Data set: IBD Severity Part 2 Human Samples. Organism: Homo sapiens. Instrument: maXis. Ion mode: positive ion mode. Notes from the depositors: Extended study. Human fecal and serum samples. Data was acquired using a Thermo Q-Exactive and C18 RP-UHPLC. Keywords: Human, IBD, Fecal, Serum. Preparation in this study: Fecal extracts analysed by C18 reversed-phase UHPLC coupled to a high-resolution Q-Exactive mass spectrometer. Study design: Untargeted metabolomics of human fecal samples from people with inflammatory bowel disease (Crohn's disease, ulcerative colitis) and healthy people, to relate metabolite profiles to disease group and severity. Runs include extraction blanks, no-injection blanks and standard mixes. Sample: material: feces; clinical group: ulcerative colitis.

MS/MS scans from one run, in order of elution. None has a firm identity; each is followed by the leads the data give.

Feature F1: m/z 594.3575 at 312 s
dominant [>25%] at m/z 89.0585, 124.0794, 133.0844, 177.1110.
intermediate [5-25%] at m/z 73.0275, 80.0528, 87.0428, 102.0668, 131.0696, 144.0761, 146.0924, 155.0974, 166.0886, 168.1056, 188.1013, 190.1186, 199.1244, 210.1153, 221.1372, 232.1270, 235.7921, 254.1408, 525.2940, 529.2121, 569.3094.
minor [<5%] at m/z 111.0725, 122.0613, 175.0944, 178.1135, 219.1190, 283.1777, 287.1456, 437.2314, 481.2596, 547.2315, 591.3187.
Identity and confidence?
Low-mass fragments fit 131.0696 C6H11O3+, 89.0585 C4H9O2+, 87.0428 C4H7O2+, 73.0275 C3H5O2+.

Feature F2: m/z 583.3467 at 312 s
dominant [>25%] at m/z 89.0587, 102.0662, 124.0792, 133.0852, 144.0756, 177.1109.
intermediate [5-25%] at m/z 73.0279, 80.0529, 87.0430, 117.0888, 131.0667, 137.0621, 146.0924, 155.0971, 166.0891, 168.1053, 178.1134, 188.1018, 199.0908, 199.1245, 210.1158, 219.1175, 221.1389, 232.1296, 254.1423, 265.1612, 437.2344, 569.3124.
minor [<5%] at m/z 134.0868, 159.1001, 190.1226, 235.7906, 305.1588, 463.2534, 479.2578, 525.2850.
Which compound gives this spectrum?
Low-mass fragments fit 133.0852 C6H13O3+, 89.0587 C4H9O2+, 87.0430 C4H7O2+, 73.0279 C3H5O2+.

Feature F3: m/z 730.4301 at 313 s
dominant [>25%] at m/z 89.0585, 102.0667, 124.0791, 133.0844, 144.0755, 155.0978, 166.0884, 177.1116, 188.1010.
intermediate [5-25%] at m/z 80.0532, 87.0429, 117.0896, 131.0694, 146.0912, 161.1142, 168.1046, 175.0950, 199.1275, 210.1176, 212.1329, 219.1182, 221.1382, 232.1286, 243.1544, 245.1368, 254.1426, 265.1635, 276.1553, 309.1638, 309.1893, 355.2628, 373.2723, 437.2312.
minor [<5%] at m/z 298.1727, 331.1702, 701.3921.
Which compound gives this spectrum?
Low-mass fragments fit 146.0912 C5H12N3O2+, 144.0755 C5H10N3O2+, 131.0694 C6H11O3+, 89.0585 C4H9O2+, 87.0429 C4H7O2+.

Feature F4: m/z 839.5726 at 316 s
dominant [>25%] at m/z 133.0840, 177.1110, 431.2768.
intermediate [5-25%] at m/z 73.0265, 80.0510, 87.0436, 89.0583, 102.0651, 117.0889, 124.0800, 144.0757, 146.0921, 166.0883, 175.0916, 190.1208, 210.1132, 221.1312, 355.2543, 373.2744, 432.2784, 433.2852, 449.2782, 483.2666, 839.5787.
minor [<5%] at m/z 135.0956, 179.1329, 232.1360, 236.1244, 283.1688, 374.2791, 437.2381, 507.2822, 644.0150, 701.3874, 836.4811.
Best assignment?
Best ion formula, uncertain: C48H80NaO10+. This scan alone may not settle the call. Confidence 0.54.
Peaks: 483.2666 = C27H40NaO6+; 431.2768 = C26H39O5+; 221.1312 = C17H17+; 87.0436 = C4H7O2+
Structure candidates for C24H40O5 [2M+Na]+, most likely first: cholic acid, CC(CCC(=O)O)C1CCC2C3C(O)CC4CC(O)CCC4(C)C3CC(O)C12C: 0.30; Muricholic acid, CC(CCC(=O)O)C1CCC2C3C(O)C(O)C4CC(O)CCC4(C)C3CCC12C: 0.03; none of these: 0.67

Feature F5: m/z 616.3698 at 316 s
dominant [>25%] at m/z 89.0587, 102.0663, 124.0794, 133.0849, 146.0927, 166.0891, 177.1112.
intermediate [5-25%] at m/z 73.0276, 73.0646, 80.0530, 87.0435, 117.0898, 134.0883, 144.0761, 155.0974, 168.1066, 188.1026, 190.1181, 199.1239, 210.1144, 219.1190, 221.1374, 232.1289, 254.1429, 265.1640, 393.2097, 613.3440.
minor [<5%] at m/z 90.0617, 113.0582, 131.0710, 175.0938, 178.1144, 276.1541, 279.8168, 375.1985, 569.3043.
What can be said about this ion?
Low-mass fragments fit 133.0849 C6H13O3+, 89.0587 C4H9O2+, 87.0435 C4H7O2+, 73.0646 C4H9O+, 73.0276 C3H5O2+.

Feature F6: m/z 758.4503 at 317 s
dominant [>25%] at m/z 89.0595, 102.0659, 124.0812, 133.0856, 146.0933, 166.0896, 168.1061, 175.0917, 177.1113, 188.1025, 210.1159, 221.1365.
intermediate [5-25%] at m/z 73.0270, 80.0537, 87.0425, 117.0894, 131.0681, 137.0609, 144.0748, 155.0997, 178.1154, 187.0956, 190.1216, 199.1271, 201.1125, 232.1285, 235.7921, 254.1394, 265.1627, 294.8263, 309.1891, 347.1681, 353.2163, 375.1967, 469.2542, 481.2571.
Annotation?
Low-mass fragments fit 144.0748 C5H10N3O2+, 133.0856 C6H13O3+, 89.0595 C4H9O2+, 87.0425 C4H7O2+, 73.0270 C3H5O2+.

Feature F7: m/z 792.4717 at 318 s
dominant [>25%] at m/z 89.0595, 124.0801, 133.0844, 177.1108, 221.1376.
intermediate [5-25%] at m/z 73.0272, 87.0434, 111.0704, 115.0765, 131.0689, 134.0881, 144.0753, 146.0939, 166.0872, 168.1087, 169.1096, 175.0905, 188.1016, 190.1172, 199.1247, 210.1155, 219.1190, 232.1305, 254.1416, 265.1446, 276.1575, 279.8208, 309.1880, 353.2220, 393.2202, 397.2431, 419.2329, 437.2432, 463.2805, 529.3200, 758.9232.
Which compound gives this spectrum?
Low-mass fragments fit 144.0753 C5H10N3O2+, 89.0595 C4H9O2+, 87.0434 C4H7O2+, 73.0272 C3H5O2+.

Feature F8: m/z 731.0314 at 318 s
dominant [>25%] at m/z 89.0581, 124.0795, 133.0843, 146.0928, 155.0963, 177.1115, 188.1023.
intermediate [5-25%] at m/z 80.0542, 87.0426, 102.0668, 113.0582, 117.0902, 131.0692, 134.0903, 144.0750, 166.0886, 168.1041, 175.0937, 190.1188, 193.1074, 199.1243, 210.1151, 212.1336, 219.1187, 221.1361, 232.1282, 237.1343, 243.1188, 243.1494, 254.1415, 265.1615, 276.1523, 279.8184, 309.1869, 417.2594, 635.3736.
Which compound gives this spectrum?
Low-mass fragments fit 144.0750 C5H10N3O2+, 131.0692 C6H11O3+, 117.0902 C6H13O2+, 89.0581 C4H9O2+, 87.0426 C4H7O2+.
